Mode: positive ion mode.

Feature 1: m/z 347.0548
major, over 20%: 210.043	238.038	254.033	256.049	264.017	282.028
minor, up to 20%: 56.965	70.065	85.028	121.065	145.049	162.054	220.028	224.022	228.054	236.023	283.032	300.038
Fragments with one fitting formula: 121.065 C8H9O+, 85.028 C4H5O2+, 70.065 C4H8N+. Formula candidates: C12H15N2O8S+ 0.41. CE 27.5.

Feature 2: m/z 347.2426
major, over 20%: 55.055 [C4H7+]	57.034 [C3H5O+]	67.054 [C5H7+]	69.070 [C5H9+]	71.049 [C4H7O+]	79.054 [C6H7+]	81.070 [C6H9+]	83.085 [C6H11+]	91.054 [C7H7+]	93.070 [C7H9+]	95.085 [C7H11+]	105.070 [C8H9+]	107.085 [C8H11+]	109.065 [C7H9O+]	109.101 [C8H13+]	121.101 [C9H13+]	275.200 [C18H27O2+ (loss of H8O4)]	293.210 [C18H29O3+ (loss of 3 H2O)]
Tentatively the lipid FA 18:1;O4 (C18H34O6, [M+H]+). Estimated probability 0.51. CE 27.5.

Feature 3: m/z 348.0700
major, over 20%: 136.062 [C5H6N5+ protonated adenine]
minor, up to 20%: 86.096	97.028 [C5H5O2+]	132.102	137.045	166.072	348.069 [C10H15N5O7P+ (precursor)]
[M+H]+ of C10H14N5O7P, probably adenosine 5'-monophosphate, Nc1ncnc2c1ncn2C1OC(COP(=O)(O)O)C(O)C1O. Likely class: Purine nucleotides. Estimated probability 0.79. CE 27.5.
Candidates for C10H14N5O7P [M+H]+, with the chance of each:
- adenosine 5'-monophosphate, Nc1ncnc2c1ncn2C1OC(COP(=O)(O)O)C(O)C1O 0.79
- 2'-Adenylic acid, Nc1ncnc2c1ncn2C1OC(CO)C(O)C1OP(=O)(O)O 0.05
- 3'-AMP, Nc1ncnc2c1ncn2C1OC(CO)C(OP(=O)(O)O)C1O 0.04
- 7-(5-O-phosphono-ribofuranosyl)-7H-purin-2-amine, N=c1nc2ncn(C3OC(COP(=O)(O)O)C(O)C3O)c2c[nH]1 0.03
- none of these 0.09

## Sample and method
Organism listed for the study: Zea mays
MS platform: Q Exactive
Title: Reference metabolome of Zea mays, several tissues, redundant spectra removed
